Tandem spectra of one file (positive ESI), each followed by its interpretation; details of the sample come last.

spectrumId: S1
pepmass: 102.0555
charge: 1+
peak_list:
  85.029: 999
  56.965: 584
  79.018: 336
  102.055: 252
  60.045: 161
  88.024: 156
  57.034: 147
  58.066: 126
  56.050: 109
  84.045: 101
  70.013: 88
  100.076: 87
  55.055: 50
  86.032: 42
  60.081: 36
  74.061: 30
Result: Ion formula probably C4H8NO2+. (p = 0.67). Observed at 119 s.
Peaks: 102.055 C4H8NO2+ (precursor); 85.029 C4H5O2+ loss of NH3; 84.045 C4H6NO+ loss of H2O; 60.045 C2H6NO+ loss of C2H2O; 58.066 C3H8N+ loss of CO2; 57.034 C3H5O+ loss of CH3NO; 56.050 C3H6N+ loss of CH2O2

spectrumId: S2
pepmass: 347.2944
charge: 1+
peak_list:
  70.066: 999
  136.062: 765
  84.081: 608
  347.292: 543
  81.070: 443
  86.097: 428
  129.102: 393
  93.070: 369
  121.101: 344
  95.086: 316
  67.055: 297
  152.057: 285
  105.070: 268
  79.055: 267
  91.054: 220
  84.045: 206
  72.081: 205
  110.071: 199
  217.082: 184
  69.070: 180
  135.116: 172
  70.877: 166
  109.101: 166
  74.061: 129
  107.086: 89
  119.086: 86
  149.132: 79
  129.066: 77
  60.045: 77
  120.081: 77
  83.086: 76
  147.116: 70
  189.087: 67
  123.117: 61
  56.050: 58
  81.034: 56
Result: Low-mass fragments fit 149.132 C11H17+, 147.116 C11H15+, 135.116 C10H15+, 129.066 C5H9N2O2+, 123.117 C9H15+, 121.101 C9H13+, 120.081 C8H10N+, 119.086 C9H11+, 110.071 C5H8N3+, 109.101 C8H13+, 107.086 C8H11+, 105.070 C8H9+, 95.086 C7H11+, 93.070 C7H9+, 91.054 C7H7+, 86.097 C5H12N+, 84.081 C5H10N+, 84.045 C4H6NO+, 83.086 C6H11+, 81.070 C6H9+, 81.034 C5H5O+, 79.055 C6H7+, 74.061 C3H8NO+, 72.081 C4H10N+, 70.066 C4H8N+, 69.070 C5H9+, 67.055 C5H7+, 60.045 C2H6NO+, 56.050 C3H6N+. Observed at 115 s.

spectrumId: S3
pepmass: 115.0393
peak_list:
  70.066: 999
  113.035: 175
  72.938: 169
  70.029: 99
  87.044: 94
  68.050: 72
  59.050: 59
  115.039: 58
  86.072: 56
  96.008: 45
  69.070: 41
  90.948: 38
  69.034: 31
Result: Low-mass fragments fit 87.044 C4H7O2+, 70.029 C3H4NO+, 59.050 C3H7O+. Observed at 115 s.

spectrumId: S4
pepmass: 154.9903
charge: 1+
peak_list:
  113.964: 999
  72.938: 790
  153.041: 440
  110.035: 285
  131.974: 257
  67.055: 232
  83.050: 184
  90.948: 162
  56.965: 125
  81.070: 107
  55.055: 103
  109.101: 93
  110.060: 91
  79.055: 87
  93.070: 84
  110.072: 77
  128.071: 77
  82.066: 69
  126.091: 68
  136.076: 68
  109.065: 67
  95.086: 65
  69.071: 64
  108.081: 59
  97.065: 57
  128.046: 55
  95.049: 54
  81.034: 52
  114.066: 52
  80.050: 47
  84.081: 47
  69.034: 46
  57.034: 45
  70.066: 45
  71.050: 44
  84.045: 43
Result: Probably not a sample metabolite as such: iron adduct ion, FeC4H7N2O+. (p = 0.94). Observed at 117 s.

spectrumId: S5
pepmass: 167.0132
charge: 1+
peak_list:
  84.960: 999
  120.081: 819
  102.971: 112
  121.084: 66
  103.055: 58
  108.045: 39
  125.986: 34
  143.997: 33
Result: Probably not a sample metabolite as such: calcium adduct ion, CaC5H7N2O2+. (p = 0.86). Observed at 122 s.

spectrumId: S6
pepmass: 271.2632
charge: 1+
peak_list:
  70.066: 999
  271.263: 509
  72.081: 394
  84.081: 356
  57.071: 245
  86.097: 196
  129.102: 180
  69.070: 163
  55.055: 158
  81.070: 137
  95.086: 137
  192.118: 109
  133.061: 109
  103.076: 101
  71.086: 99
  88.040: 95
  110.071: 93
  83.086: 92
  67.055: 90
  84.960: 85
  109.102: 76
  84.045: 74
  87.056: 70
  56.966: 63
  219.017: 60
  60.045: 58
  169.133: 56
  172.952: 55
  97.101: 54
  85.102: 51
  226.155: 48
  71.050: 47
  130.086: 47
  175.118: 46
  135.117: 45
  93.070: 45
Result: Low-mass fragments fit 103.076 C5H11O2+, 97.101 C7H13+, 85.102 C6H13+, 83.086 C6H11+, 71.086 C5H11+, 70.066 C4H8N+, 69.070 C5H9+, 67.055 C5H7+, 60.045 C2H6NO+, 57.071 C4H9+, 55.055 C4H7+. Observed at 118 s.

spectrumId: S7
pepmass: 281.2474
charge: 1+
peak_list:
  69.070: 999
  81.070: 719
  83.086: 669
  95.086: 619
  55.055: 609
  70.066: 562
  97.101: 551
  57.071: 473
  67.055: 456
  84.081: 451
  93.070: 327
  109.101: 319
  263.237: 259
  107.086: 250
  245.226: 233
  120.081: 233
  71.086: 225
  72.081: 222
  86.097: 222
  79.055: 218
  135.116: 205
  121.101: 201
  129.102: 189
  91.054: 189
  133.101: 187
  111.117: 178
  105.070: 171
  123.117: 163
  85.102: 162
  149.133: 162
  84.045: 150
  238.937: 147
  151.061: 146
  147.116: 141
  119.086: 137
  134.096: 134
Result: Mass differences fit H2O to 263.237. Low-mass fragments fit 149.133 C11H17+, 123.117 C9H15+, 121.101 C9H13+, 111.117 C8H15+, 109.101 C8H13+, 107.086 C8H11+, 97.101 C7H13+, 95.086 C7H11+, 93.070 C7H9+, 85.102 C6H13+, 83.086 C6H11+, 81.070 C6H9+, 79.055 C6H7+, 72.081 C4H10N+, 71.086 C5H11+, 70.066 C4H8N+, 69.070 C5H9+, 67.055 C5H7+, 57.071 C4H9+, 55.055 C4H7+. Observed at 116 s.

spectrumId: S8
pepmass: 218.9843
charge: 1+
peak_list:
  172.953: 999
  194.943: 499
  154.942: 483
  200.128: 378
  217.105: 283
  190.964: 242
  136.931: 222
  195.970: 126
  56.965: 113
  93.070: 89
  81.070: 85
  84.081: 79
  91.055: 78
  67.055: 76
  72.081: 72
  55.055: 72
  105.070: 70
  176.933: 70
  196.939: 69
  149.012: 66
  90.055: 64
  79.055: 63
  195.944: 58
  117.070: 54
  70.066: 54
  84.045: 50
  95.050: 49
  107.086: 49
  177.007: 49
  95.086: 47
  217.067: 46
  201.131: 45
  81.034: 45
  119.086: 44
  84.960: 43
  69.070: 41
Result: Not annotated. Observed at 115 s.

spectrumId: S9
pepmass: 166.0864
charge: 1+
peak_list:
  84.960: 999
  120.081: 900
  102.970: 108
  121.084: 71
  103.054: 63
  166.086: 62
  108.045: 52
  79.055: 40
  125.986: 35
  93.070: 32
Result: C9H12NO2+; most likely C9H11NO2 as [M+H]+. No structure assigned. Some main peaks are unassigned, so the spectrum may be mixed. Observed at 113 s.

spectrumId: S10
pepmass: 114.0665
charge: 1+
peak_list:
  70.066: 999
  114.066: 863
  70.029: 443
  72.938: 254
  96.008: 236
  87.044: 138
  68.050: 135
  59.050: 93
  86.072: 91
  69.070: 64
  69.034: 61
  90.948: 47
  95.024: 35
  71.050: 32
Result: Ion formula probably C4H8N3O+. Observed at 117 s.

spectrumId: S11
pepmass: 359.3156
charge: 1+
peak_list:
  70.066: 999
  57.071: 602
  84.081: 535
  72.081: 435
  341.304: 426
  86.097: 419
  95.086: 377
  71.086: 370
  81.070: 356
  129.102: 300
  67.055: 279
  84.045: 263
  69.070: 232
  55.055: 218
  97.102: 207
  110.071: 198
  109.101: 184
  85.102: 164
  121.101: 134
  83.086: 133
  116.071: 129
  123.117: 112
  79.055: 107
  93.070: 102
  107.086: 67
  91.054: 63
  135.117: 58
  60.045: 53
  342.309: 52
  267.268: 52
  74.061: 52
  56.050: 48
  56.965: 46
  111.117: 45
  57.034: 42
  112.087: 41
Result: Low-mass fragments fit 135.117 C10H15+, 123.117 C9H15+, 121.101 C9H13+, 116.071 C5H10NO2+, 110.071 C5H8N3+, 109.101 C8H13+, 107.086 C8H11+, 97.102 C7H13+, 95.086 C7H11+, 93.070 C7H9+, 91.054 C7H7+, 86.097 C5H12N+, 85.102 C6H13+, 84.081 C5H10N+, 84.045 C4H6NO+, 83.086 C6H11+, 81.070 C6H9+, 79.055 C6H7+, 74.061 C3H8NO+, 72.081 C4H10N+, 71.086 C5H11+, 70.066 C4H8N+, 69.070 C5H9+, 67.055 C5H7+, 60.045 C2H6NO+, 57.071 C4H9+, 55.055 C4H7+. Observed at 116 s.

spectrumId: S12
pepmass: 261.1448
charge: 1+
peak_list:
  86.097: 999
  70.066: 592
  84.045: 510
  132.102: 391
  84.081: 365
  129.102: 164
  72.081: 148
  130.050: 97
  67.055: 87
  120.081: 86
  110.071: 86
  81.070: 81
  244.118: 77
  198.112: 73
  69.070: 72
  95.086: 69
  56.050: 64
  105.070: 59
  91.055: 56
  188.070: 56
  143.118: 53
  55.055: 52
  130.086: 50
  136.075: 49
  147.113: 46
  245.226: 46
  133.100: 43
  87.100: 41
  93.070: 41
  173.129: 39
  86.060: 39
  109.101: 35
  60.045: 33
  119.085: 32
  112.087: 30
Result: [M+H]+ of C11H20N2O5; a weak lead is gamma-Glutamylleucine, CC(C)CC(NC(=O)CCC(N)C(=O)O)C(=O)O or something close to it. Likely class: Carboxylic acids and derivatives. (p = 0.59). Observed at 122 s.
Chance of each structure for C11H20N2O5 [M+H]+: gamma-Glutamylleucine, CC(C)CC(NC(=O)CCC(N)C(=O)O)C(=O)O, p=22%; gamma-Glu-Ile, CCC(C)C(NC(=O)CCC(N)C(=O)O)C(=O)O, p=17%; 2-[[(4S)-4-amino-4-carboxybutanoyl]amino]hexanoic acid, CCCCC(NC(=O)CCC(N)C(=O)O)C(=O)O, p=3%; other, p=58%
Peaks: 244.118 C11H18NO5+ loss of NH3; 198.112 C10H16NO3+ loss of CH5NO2; 147.113 C6H15N2O2+; 143.118 C7H15N2O+; 136.075 C8H10NO+; 132.102 C6H14NO2+; 130.086 C6H12NO2+; 130.050 C5H8NO3+; 129.102 C6H13N2O+; 120.081 C8H10N+; 105.070 C8H9+; 95.086 C7H11+; 93.070 C7H9+; 91.055 C7H7+; 86.097 C5H12N+; 84.081 C5H10N+; 84.045 C4H6NO+; 81.070 C6H9+; 72.081 C4H10N+; 70.066 C4H8N+; 69.070 C5H9+; 67.055 C5H7+; 56.050 C3H6N+; 55.055 C4H7+

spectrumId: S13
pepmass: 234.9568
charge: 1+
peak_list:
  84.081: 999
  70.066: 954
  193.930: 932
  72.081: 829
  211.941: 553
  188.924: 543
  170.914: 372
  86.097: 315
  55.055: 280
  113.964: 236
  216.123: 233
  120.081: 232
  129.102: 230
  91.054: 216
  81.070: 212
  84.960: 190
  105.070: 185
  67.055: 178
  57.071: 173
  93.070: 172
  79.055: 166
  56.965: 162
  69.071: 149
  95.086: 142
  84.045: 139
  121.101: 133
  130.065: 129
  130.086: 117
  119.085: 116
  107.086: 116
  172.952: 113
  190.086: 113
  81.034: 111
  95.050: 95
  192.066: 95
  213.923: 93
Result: Probably not a sample metabolite as such: iron adduct ion, FeC5H8N2O3Cl+. A better scan would help confirm this. (p = 0.77). Observed at 119 s.

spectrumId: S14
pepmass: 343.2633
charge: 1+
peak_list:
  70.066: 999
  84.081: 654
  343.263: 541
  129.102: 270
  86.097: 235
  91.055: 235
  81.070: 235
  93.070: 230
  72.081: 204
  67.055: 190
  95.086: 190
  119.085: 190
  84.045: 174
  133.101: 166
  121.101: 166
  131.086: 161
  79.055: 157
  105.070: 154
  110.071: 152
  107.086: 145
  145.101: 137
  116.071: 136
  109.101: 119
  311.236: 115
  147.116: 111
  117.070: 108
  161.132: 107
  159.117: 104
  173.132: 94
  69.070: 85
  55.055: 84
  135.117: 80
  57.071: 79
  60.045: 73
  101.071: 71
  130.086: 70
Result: Low-mass fragments fit 173.132 C13H17+, 161.132 C12H17+, 159.117 C12H15+, 145.101 C11H13+, 135.117 C10H15+, 133.101 C10H13+, 131.086 C10H11+, 121.101 C9H13+, 119.085 C9H11+, 117.070 C9H9+, 116.071 C5H10NO2+, 110.071 C5H8N3+, 109.101 C8H13+, 107.086 C8H11+, 105.070 C8H9+, 101.071 C4H9N2O+, 95.086 C7H11+, 93.070 C7H9+, 91.055 C7H7+, 86.097 C5H12N+, 84.081 C5H10N+, 84.045 C4H6NO+, 81.070 C6H9+, 79.055 C6H7+, 72.081 C4H10N+, 70.066 C4H8N+, 69.070 C5H9+, 67.055 C5H7+, 60.045 C2H6NO+, 57.071 C4H9+, 55.055 C4H7+. Observed at 119 s.

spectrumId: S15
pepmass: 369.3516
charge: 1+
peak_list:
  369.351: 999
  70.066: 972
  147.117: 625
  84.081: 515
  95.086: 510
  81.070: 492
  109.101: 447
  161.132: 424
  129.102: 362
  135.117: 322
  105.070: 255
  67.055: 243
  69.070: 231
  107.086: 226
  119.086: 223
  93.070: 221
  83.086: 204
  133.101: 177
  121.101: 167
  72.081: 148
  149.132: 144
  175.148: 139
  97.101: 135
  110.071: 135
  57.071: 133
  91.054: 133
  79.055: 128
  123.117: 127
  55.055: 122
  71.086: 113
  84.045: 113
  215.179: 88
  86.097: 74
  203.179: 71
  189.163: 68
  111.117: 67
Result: Low-mass fragments fit 161.132 C12H17+, 149.132 C11H17+, 147.117 C11H15+, 135.117 C10H15+, 133.101 C10H13+, 123.117 C9H15+, 121.101 C9H13+, 119.086 C9H11+, 111.117 C8H15+, 110.071 C5H8N3+, 109.101 C8H13+, 107.086 C8H11+, 105.070 C8H9+, 97.101 C7H13+, 95.086 C7H11+, 93.070 C7H9+, 91.054 C7H7+, 86.097 C5H12N+, 84.081 C5H10N+, 84.045 C4H6NO+, 83.086 C6H11+, 81.070 C6H9+, 79.055 C6H7+, 72.081 C4H10N+, 71.086 C5H11+, 70.066 C4H8N+, 69.070 C5H9+, 67.055 C5H7+, 57.071 C4H9+, 55.055 C4H7+. Observed at 119 s.

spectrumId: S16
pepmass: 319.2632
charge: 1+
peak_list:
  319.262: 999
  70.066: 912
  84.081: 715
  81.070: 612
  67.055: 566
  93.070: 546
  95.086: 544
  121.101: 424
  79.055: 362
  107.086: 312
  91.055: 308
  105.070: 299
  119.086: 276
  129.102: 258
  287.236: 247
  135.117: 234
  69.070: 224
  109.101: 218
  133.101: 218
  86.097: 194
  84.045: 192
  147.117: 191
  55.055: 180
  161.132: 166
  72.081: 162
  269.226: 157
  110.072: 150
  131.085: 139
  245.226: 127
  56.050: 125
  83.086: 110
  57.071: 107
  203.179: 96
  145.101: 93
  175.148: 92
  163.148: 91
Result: Low-mass fragments fit 163.148 C12H19+, 161.132 C12H17+, 147.117 C11H15+, 145.101 C11H13+, 135.117 C10H15+, 133.101 C10H13+, 131.085 C10H11+, 121.101 C9H13+, 119.086 C9H11+, 109.101 C8H13+, 107.086 C8H11+, 105.070 C8H9+, 95.086 C7H11+, 93.070 C7H9+, 91.055 C7H7+, 86.097 C5H12N+, 84.081 C5H10N+, 84.045 C4H6NO+, 83.086 C6H11+, 81.070 C6H9+, 79.055 C6H7+, 72.081 C4H10N+, 70.066 C4H8N+, 69.070 C5H9+, 67.055 C5H7+, 57.071 C4H9+, 56.050 C3H6N+, 55.055 C4H7+. Observed at 118 s.

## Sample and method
Source: Mus musculus
Mass spectrometer: Q Exactive Plus
Study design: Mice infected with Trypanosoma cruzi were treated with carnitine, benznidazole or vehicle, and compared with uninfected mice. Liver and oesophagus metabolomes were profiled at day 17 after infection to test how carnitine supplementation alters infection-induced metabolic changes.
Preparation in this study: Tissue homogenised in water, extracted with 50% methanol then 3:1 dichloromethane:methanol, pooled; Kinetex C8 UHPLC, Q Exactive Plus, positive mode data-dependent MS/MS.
Material: oesophagus
Strain: C3H/HeJ
Treatment: infected, carnitine
Method: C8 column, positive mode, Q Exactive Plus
Time: 17 days after infection
Health: acute Chagas disease
Study: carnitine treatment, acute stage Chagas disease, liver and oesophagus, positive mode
